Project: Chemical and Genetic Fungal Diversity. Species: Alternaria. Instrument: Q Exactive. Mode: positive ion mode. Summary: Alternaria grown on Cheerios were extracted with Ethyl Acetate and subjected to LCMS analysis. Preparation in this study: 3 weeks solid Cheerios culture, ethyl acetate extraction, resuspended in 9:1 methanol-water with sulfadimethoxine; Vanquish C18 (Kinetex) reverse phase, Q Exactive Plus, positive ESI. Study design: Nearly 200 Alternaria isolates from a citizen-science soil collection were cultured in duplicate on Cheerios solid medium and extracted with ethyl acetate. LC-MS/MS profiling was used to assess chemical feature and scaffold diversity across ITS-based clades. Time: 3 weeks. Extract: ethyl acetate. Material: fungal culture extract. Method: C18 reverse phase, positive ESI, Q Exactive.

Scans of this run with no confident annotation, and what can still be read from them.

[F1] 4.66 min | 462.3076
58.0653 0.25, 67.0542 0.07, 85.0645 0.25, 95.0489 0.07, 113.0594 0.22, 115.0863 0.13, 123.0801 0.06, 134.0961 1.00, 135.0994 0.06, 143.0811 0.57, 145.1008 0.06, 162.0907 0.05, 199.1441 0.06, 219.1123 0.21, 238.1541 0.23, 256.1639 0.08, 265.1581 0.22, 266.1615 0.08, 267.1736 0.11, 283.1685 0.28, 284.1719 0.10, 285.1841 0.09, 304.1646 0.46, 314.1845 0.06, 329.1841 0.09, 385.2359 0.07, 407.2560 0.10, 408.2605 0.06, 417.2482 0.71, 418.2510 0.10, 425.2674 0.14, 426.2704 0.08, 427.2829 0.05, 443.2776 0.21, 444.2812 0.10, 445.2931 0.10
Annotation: Small ions: 145.1008 C11H13+, 143.0811 C6H11N2O2+, 134.0961 C9H12N+, 123.0801 C8H11O+, 115.0863 C5H11N2O+, 113.0594 C6H9O2+, 95.0489 C6H7O+, 85.0645 C5H9O+, 67.0542 C5H7+, 58.0653 C3H8N+.

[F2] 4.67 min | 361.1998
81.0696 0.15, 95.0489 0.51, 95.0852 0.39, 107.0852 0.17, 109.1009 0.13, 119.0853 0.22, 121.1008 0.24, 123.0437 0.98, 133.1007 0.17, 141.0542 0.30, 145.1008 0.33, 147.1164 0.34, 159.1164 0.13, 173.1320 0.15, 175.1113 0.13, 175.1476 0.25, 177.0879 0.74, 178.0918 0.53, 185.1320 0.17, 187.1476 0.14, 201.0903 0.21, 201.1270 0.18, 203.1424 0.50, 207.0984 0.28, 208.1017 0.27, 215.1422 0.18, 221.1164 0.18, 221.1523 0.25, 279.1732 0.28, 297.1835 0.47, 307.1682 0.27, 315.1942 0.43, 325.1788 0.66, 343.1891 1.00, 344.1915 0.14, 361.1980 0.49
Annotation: C21H29O5+; most likely C21H28O5 as [M+H]+. No structure assigned. Class: Prenol lipids. Confidence 0.88.
Fragment ions: m/z 361.1980 C21H29O5+ (precursor); m/z 343.1891 C21H27O4+ loss of H2O; m/z 325.1788 C21H25O3+ loss of 2 H2O; m/z 315.1942 C20H27O3+ loss of CH2O2; m/z 307.1682 C21H23O2+ loss of 3 H2O; m/z 297.1835 C20H25O2+ loss of CH2O2 + H2O; m/z 279.1732 C20H23O+ loss of CH6O4; m/z 221.1523 C14H21O2+; m/z 221.1164 C13H17O3+; m/z 215.1422 C15H19O+; m/z 203.1424 C14H19O+; m/z 201.1270 C14H17O+; m/z 201.0903 C13H13O2+; m/z 187.1476 C14H19+; m/z 185.1320 C14H17+; m/z 175.1476 C13H19+; m/z 175.1113 C12H15O+; m/z 173.1320 C13H17+; m/z 159.1164 C12H15+; m/z 147.1164 C11H15+; m/z 145.1008 C11H13+; m/z 141.0542 C7H9O3+; m/z 133.1007 C10H13+; m/z 123.0437 C7H7O2+; m/z 121.1008 C9H13+; m/z 119.0853 C9H11+; m/z 109.1009 C8H13+; m/z 107.0852 C8H11+; m/z 95.0852 C7H11+; m/z 95.0489 C6H7O+; m/z 81.0696 C6H9+

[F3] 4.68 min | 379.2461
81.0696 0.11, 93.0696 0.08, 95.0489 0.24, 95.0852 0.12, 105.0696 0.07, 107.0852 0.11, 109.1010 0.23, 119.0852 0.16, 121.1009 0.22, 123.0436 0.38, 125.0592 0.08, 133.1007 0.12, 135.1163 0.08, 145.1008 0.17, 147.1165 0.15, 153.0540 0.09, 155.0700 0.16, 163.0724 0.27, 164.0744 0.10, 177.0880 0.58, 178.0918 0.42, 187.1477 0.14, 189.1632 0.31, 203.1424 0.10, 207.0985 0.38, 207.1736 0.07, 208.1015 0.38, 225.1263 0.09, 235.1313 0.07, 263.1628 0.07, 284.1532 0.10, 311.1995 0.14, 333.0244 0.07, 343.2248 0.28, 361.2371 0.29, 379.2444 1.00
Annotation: Mass differences fit 2 H2O to 343.2248. Small ions: 155.0700 C8H11O3+, 153.0540 C8H9O3+, 147.1165 C11H15+, 145.1008 C11H13+, 135.1163 C10H15+, 133.1007 C10H13+, 125.0592 C7H9O2+, 123.0436 C7H7O2+, 121.1009 C9H13+, 119.0852 C9H11+, 109.1010 C8H13+, 107.0852 C8H11+, 105.0696 C8H9+, 95.0852 C7H11+, 95.0489 C6H7O+, 93.0696 C7H9+, 81.0696 C6H9+.

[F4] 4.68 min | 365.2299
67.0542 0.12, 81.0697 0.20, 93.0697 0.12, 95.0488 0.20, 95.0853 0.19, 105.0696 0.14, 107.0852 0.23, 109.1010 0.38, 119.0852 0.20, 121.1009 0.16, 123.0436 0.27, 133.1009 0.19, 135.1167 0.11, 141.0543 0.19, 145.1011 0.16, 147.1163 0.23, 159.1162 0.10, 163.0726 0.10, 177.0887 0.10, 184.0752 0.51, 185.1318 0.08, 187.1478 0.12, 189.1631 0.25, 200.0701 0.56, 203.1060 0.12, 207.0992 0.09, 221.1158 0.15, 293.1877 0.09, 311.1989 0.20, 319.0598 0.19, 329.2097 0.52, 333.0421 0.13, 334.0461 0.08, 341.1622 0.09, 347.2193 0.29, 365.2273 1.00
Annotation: Mass differences fit H2O to 347.2193, 2 H2O to 329.2097, 3 H2O to 311.1989. Small ions: 159.1162 C12H15+, 147.1163 C11H15+, 145.1011 C11H13+, 141.0543 C7H9O3+, 135.1167 C10H15+, 133.1009 C10H13+, 123.0436 C7H7O2+, 121.1009 C9H13+, 119.0852 C9H11+, 109.1010 C8H13+, 107.0852 C8H11+, 105.0696 C8H9+, 95.0853 C7H11+, 95.0488 C6H7O+, 93.0697 C7H9+, 81.0697 C6H9+, 67.0542 C5H7+.

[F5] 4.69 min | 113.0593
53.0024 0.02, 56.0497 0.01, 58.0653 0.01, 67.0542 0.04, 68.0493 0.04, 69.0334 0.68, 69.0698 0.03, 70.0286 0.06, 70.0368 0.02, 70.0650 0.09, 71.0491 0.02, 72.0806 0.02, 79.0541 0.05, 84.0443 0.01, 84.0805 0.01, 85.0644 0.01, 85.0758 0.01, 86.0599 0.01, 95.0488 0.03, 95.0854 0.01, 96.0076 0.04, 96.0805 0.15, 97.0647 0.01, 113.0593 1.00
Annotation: Small ions: 79.0541 C6H7+, 70.0286 C3H4NO+, 69.0334 C4H5O+, 68.0493 C4H6N+, 67.0542 C5H7+.

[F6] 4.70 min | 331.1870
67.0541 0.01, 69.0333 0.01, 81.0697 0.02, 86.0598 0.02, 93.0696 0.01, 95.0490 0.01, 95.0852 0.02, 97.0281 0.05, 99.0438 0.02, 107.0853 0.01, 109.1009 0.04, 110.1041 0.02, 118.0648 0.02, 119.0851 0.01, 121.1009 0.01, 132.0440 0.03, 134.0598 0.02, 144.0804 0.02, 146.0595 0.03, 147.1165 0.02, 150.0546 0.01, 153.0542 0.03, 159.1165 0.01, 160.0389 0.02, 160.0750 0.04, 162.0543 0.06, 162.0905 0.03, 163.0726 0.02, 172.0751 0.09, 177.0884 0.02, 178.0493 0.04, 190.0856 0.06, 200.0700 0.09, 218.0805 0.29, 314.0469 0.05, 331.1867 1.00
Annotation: Best ion formula, uncertain: C18H28NaO4+. Another ion of the same compound would help confirm this.

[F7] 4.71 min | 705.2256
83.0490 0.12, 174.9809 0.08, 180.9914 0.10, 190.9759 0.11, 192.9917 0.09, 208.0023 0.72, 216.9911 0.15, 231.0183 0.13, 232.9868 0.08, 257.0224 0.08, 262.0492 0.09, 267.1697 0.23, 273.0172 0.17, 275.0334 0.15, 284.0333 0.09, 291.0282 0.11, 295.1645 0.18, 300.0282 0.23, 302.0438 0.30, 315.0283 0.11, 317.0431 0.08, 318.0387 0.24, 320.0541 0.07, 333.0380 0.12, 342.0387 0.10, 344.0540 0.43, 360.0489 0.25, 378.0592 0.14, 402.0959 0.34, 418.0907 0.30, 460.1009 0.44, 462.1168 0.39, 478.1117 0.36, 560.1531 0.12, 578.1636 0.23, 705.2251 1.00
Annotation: Small ions: 83.0490 C5H7O+.

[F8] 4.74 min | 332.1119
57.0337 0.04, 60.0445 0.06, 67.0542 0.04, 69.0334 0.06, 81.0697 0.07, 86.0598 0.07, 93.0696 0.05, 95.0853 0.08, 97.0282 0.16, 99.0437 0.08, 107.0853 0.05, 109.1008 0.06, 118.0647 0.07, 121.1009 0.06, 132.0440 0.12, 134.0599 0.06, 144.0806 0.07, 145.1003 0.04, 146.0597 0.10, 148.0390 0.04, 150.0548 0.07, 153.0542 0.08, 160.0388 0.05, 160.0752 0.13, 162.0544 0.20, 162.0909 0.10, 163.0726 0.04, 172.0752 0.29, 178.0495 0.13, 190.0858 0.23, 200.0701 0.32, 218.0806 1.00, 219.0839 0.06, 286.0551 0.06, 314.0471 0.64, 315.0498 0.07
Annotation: C17H18NO6+; most likely C17H17NO6 as [M+H]+. No structure assigned. Confidence 0.84.
Fragment ions: m/z 218.0806 C12H12NO3+; m/z 200.0701 C12H10NO2+; m/z 190.0858 C11H12NO2+; m/z 178.0495 C9H8NO3+; m/z 172.0752 C11H10NO+; m/z 162.0909 C10H12NO+; m/z 162.0544 C9H8NO2+; m/z 160.0752 C10H10NO+; m/z 160.0388 C9H6NO2+; m/z 153.0542 C8H9O3+; m/z 150.0548 C8H8NO2+; m/z 148.0390 C8H6NO2+; m/z 146.0597 C9H8NO+; m/z 144.0806 C10H10N+; m/z 134.0599 C8H8NO+; m/z 132.0440 C8H6NO+; m/z 121.1009 C9H13+; m/z 118.0647 C8H8N+; m/z 109.1008 C8H13+; m/z 107.0853 C8H11+; m/z 99.0437 C5H7O2+; m/z 97.0282 C5H5O2+; m/z 95.0853 C7H11+; m/z 93.0696 C7H9+; m/z 86.0598 C4H8NO+; m/z 81.0697 C6H9+; m/z 69.0334 C4H5O+; m/z 60.0445 C2H6NO+; m/z 57.0337 C3H5O+

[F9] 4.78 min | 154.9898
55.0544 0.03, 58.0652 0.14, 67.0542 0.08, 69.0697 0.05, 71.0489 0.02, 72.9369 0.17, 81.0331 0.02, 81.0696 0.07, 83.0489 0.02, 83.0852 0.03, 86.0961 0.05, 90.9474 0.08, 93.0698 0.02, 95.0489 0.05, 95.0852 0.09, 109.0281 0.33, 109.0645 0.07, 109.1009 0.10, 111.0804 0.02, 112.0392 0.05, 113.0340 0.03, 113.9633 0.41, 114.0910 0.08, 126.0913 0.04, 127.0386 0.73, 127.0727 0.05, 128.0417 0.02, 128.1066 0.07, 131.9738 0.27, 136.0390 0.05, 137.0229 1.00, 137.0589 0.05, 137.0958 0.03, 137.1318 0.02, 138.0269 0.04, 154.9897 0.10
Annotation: Likely iron adduct ion: FeC4H7N2O+. A better scan would help confirm this. Confidence 0.91.

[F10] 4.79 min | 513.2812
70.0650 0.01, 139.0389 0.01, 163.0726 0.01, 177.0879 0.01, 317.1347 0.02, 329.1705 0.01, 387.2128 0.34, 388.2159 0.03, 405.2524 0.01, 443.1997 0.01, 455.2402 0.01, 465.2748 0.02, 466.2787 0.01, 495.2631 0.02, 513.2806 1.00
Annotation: C28H42NaO7+; most likely C28H42O7 as [M+Na]+. No structure assigned. Confidence 0.77.
Fragment ions: m/z 513.2806 C28H42NaO7+ (precursor); m/z 387.2128 C21H32NaO5+; m/z 317.1347 C16H22NaO5+

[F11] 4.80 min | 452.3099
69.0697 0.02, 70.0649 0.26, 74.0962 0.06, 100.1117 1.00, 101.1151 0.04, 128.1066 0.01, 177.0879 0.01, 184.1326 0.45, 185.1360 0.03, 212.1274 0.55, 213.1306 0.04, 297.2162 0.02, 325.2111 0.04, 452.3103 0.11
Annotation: C24H42N3O5+; most likely C24H41N3O5 as [M+H]+. No structure assigned. Confidence 0.81.
Fragment ions: m/z 452.3103 C24H42N3O5+ (precursor); m/z 212.1274 C11H18NO3+; m/z 184.1326 C10H18NO2+; m/z 100.1117 C6H14N+; m/z 74.0962 C4H12N+; m/z 70.0649 C4H8N+

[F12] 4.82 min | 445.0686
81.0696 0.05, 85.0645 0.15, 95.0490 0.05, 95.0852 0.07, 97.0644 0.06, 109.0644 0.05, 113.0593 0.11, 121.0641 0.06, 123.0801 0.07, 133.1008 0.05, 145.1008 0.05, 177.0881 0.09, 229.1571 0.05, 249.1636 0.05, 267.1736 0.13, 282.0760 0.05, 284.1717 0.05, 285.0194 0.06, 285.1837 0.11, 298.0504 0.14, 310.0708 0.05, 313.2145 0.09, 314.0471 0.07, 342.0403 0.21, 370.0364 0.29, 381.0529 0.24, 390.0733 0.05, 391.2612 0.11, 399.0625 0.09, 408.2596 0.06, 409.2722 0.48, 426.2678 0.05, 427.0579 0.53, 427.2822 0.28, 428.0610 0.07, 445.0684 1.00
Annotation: Best ion formula, uncertain: C20H17N2O8S+. Confidence 0.81.
Fragment ions: m/z 445.0684 C20H17N2O8S+ (precursor); m/z 427.0579 C20H15N2O7S+ loss of H2O; m/z 399.0625 C19H15N2O6S+ loss of CH2O2; m/z 381.0529 C19H13N2O5S+ loss of CH2O2 + H2O; m/z 370.0364 C18H12NO6S+ loss of C2H5NO2; m/z 342.0403 C14H14O8S+•; m/z 314.0471 C16H12NO4S+; m/z 310.0708 C17H12NO5+; m/z 282.0760 C16H12NO4+; m/z 123.0801 C8H11O+; m/z 121.0641 C8H9O+; m/z 113.0593 C6H9O2+; m/z 109.0644 C7H9O+; m/z 97.0644 C6H9O+; m/z 95.0490 C6H7O+; m/z 85.0645 C5H9O+; m/z 81.0696 C6H9+

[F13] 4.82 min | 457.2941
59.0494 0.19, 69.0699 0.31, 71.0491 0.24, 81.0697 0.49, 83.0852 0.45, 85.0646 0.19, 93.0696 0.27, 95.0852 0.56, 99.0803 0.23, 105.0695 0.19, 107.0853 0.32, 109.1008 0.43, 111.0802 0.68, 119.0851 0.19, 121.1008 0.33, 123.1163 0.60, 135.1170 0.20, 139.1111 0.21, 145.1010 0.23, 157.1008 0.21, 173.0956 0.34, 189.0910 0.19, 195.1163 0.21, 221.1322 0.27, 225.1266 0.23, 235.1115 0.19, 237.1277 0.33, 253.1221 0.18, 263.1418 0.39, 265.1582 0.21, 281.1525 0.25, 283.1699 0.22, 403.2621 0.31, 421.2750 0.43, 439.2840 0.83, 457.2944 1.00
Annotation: Best ion formula, uncertain: C28H41O5+. Confidence 0.75.
Fragment ions: m/z 457.2944 C28H41O5+ (precursor); m/z 439.2840 C28H39O4+ loss of H2O; m/z 403.2621 C28H35O2+ loss of 3 H2O; m/z 281.1525 C19H21O2+; m/z 265.1582 C19H21O+; m/z 253.1221 C17H17O2+; m/z 237.1277 C17H17O+; m/z 235.1115 C17H15O+; m/z 225.1266 C16H17O+; m/z 221.1322 C17H17+; m/z 195.1163 C15H15+; m/z 189.0910 C12H13O2+; m/z 173.0956 C12H13O+; m/z 157.1008 C12H13+; m/z 145.1010 C11H13+; m/z 139.1111 C9H15O+; m/z 135.1170 C10H15+; m/z 123.1163 C9H15+; m/z 121.1008 C9H13+; m/z 119.0851 C9H11+; m/z 111.0802 C7H11O+; m/z 109.1008 C8H13+; m/z 107.0853 C8H11+; m/z 105.0695 C8H9+; m/z 99.0803 C6H11O+; m/z 95.0852 C7H11+; m/z 93.0696 C7H9+; m/z 85.0646 C5H9O+; m/z 83.0852 C6H11+; m/z 81.0697 C6H9+; m/z 71.0491 C4H7O+; m/z 69.0699 C5H9+; m/z 59.0494 C3H7O+

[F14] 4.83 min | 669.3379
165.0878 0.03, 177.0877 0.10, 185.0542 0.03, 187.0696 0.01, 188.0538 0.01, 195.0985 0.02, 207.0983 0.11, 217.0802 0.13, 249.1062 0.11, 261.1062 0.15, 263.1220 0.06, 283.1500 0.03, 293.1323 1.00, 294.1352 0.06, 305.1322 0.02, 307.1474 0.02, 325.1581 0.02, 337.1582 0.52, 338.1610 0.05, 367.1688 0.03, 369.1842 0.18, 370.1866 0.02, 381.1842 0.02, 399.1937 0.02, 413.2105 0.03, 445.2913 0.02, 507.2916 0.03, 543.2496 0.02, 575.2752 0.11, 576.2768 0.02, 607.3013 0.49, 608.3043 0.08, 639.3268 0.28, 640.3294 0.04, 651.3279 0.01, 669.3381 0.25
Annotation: Best ion formula, uncertain: C24H46N12NaO9+. Confidence 0.68.
Fragment ions: m/z 669.3381 C24H46N12NaO9+ (precursor); m/z 639.3268 C23H44N12NaO8+ loss of CH2O; m/z 607.3013 C22H40N12NaO7+ loss of C2H6O2; m/z 263.1220 C9H16N6NaO2+; m/z 261.1062 C9H14N6NaO2+; m/z 249.1062 C8H14N6NaO2+; m/z 217.0802 C7H10N6NaO+
Structure candidates for C24H46N12O9 [M+Na]+, most likely first: COCN(COC)c1nc(NCOCNc2nc(N(COC)COC)nc(N(COC)COC)n2)nc(N(COC)COC)n1 (18%); something else (82%)

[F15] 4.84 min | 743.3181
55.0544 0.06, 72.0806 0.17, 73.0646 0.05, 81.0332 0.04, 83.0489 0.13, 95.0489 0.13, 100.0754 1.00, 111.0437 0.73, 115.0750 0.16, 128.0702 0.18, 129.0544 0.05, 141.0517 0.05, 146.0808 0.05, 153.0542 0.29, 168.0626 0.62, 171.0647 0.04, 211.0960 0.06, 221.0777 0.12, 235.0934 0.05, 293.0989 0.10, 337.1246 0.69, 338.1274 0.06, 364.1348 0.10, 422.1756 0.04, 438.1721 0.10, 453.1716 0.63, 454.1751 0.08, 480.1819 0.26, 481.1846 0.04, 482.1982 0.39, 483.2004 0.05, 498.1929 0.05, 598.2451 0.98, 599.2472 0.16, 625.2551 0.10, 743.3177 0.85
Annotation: Small ions: 153.0542 C8H9O3+, 129.0544 C6H9O3+, 128.0702 C6H10NO2+, 115.0750 C6H11O2+, 111.0437 C6H7O2+, 100.0754 C5H10NO+, 95.0489 C6H7O+, 83.0489 C5H7O+, 73.0646 C4H9O+, 72.0806 C4H10N+, 55.0544 C4H7+.

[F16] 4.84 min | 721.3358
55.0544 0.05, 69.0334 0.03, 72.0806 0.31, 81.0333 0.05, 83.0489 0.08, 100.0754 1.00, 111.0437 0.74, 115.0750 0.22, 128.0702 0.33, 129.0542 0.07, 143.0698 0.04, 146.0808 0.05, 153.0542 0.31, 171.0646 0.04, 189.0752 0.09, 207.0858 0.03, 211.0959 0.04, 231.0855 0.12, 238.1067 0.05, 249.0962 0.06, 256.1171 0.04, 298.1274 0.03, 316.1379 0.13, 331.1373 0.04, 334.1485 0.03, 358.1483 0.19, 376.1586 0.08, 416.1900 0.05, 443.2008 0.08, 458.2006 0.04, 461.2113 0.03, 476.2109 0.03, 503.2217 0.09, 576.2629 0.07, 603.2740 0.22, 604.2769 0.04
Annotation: Small ions: 153.0542 C8H9O3+, 146.0808 C6H12NO3+, 129.0542 C6H9O3+, 128.0702 C6H10NO2+, 115.0750 C6H11O2+, 111.0437 C6H7O2+, 100.0754 C5H10NO+, 83.0489 C5H7O+, 81.0333 C5H5O+, 72.0806 C4H10N+, 55.0544 C4H7+. Ranked ion formulas (unconfirmed): C32H53N2O16+ (score 0.16, explains 100%).
